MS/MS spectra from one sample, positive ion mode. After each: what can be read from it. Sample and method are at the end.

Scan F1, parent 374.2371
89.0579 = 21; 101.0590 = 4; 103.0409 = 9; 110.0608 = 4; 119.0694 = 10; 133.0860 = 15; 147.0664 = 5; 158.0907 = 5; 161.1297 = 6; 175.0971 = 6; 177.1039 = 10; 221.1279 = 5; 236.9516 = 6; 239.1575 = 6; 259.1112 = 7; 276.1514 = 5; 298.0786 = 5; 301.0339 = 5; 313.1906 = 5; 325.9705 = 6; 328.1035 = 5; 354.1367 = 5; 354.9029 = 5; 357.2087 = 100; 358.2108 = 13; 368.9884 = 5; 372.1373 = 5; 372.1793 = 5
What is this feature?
Precursor loses NH3 to 357.2087. Small ions: 119.0694 C5H11O3+. RT 2.2 min.

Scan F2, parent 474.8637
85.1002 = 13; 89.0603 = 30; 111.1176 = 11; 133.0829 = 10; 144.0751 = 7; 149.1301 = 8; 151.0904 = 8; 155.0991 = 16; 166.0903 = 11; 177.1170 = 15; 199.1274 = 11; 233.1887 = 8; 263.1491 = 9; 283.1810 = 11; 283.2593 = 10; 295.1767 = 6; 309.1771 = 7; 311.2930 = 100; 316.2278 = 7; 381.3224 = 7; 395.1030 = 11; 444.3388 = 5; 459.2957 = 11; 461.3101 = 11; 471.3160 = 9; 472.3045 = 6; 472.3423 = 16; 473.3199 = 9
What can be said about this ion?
Small ions: 144.0751 C5H10N3O2+, 85.1002 C6H13+. RT 8.3 min.

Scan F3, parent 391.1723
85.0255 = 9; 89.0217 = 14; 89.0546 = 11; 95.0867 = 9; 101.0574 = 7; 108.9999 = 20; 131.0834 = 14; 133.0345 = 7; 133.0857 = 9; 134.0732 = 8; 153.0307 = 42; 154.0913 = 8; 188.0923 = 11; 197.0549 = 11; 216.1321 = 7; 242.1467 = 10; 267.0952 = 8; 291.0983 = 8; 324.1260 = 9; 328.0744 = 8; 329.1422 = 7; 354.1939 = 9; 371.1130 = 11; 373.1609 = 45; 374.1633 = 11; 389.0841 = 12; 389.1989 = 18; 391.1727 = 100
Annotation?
Precursor loses H2O to 373.1609, C8H13NO5 to 188.0923. RT 2.0 min.

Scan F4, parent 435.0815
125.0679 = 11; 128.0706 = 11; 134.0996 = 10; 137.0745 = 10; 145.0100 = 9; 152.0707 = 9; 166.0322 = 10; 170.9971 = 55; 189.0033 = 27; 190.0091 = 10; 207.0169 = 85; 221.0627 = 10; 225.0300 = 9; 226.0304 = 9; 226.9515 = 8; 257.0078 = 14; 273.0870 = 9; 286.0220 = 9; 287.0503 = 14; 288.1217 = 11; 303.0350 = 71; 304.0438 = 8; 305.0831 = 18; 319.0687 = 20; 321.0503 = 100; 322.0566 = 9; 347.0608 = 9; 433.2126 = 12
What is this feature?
Small ions: 152.0707 C8H10NO2+, 128.0706 C6H10NO2+. RT 0.5 min.

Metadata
Organism: Homo sapiens
Acquired on: maXis
Study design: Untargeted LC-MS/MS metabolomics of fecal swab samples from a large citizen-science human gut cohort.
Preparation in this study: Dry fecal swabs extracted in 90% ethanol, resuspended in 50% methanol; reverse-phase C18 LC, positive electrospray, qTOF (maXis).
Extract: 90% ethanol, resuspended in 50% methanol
Clinical group: unhealthy (not otherwise specified)
Material: feces
Project: AmericanGut3K dataset
Tags: Fecal
